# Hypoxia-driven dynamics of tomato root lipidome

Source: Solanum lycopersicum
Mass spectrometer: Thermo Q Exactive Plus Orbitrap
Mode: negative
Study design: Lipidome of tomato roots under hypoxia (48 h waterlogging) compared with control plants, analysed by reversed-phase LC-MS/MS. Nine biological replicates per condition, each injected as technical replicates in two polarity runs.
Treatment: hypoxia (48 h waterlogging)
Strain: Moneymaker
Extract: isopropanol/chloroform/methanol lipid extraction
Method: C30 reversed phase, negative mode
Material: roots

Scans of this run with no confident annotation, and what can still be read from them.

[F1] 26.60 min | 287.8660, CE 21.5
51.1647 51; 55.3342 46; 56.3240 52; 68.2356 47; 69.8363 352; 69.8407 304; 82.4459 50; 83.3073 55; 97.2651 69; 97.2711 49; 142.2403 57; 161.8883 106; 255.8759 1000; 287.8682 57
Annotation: Likely inorganic or metal-containing ion. This scan alone may not settle the call. (p = 0.78)

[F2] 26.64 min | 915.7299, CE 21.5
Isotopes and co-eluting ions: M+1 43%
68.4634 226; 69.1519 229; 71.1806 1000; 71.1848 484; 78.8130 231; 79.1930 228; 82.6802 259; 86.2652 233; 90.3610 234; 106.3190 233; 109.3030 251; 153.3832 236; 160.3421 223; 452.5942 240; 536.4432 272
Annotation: Best ion formula, uncertain: C56H99O9-. This scan alone may not settle the call. Some main peaks are unassigned, so the spectrum may be mixed.

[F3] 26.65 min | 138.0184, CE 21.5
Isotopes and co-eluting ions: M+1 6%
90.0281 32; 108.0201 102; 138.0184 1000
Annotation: Likely inorganic or metal-containing ion. This scan alone may not settle the call. (p = 0.78)

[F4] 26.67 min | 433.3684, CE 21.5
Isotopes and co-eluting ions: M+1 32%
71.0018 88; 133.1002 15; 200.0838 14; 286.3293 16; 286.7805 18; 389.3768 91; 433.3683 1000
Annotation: Best ion formula, uncertain: C28H49O3-. This scan alone may not settle the call.

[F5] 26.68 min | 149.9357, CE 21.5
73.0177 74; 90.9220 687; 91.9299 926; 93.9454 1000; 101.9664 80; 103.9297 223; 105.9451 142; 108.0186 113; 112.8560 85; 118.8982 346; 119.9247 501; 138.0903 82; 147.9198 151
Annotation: Likely inorganic or metal-containing ion. (p = 0.80)

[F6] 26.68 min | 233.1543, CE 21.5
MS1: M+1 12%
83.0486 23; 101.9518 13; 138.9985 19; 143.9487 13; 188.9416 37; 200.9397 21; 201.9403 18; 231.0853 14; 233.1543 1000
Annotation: Likely inorganic or metal-containing ion. This scan alone may not settle the call. (p = 0.78)

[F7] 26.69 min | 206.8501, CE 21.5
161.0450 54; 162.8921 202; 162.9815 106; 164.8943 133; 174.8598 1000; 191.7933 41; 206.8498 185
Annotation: Likely inorganic or metal-containing ion. (p = 0.80) The spectrum may be mixed.

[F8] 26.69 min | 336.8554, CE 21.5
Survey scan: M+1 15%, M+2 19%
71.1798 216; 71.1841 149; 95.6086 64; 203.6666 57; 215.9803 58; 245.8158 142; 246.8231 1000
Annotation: Likely inorganic or metal-containing ion. This scan alone may not settle the call. (p = 0.78)

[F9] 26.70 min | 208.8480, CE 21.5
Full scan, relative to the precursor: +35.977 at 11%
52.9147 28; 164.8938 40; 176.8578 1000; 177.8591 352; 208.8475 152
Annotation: Likely inorganic or metal-containing ion. (p = 0.80)

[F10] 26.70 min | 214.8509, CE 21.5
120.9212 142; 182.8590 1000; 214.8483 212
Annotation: Likely inorganic or metal-containing ion. This scan alone may not settle the call. (p = 0.78) The spectrum may be mixed.

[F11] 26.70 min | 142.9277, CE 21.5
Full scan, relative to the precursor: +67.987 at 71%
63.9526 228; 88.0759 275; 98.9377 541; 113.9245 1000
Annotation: Likely inorganic or metal-containing ion. (p = 0.65)

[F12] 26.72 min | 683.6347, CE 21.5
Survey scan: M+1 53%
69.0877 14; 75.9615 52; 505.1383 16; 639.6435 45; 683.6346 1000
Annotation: Likely inorganic or metal-containing ion. (p = 0.65)

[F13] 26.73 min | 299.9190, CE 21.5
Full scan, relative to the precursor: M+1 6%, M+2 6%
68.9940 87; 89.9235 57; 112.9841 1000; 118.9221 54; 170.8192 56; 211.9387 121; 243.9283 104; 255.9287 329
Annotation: Likely inorganic or metal-containing ion. (p = 0.80)

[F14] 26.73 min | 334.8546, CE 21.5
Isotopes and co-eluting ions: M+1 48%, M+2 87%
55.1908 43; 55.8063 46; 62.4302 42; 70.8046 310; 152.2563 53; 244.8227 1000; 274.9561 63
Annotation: Likely inorganic or metal-containing ion. This scan alone may not settle the call. (p = 0.78)

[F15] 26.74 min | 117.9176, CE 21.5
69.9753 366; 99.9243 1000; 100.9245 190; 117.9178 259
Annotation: Likely inorganic or metal-containing ion. This scan alone may not settle the call. (p = 0.78) The spectrum may be mixed.

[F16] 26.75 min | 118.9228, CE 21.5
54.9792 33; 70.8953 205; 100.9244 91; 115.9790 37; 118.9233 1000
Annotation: Likely inorganic or metal-containing ion. (p = 0.65) The spectrum may be mixed.

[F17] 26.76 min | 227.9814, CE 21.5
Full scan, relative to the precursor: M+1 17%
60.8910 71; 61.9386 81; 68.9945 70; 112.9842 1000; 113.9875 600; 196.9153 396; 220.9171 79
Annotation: Likely inorganic or metal-containing ion. (p = 0.80)

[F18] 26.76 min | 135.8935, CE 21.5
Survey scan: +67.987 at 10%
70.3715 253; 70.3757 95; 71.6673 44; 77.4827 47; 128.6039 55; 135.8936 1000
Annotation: Likely inorganic or metal-containing ion. This scan alone may not settle the call. (p = 0.78)

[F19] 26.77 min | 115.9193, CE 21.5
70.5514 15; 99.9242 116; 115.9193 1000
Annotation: Likely inorganic or metal-containing ion. This scan alone may not settle the call. (p = 0.78)

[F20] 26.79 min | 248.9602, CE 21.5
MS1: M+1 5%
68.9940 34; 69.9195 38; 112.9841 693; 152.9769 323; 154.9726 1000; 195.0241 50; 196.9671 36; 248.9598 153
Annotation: Likely inorganic or metal-containing ion. (p = 0.80)

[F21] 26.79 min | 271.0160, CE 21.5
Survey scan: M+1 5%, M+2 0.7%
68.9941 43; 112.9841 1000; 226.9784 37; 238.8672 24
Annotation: Likely inorganic or metal-containing ion. (p = 0.80)

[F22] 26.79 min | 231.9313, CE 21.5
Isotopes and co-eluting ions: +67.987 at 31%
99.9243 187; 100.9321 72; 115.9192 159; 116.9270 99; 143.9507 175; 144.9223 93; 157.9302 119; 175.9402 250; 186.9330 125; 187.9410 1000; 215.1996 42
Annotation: Likely inorganic or metal-containing ion. (p = 0.80)

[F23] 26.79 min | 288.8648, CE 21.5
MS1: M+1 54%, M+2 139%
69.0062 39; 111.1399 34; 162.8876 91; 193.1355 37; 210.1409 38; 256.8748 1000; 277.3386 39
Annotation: Likely inorganic or metal-containing ion. This scan alone may not settle the call. (p = 0.78)

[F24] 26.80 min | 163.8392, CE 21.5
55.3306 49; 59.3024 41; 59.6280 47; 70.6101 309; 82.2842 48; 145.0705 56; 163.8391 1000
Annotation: Likely inorganic or metal-containing ion. This scan alone may not settle the call. (p = 0.78)

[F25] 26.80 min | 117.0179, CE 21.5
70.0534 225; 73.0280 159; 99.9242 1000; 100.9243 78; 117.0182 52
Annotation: Likely inorganic or metal-containing ion. (p = 0.80) The spectrum may be mixed.
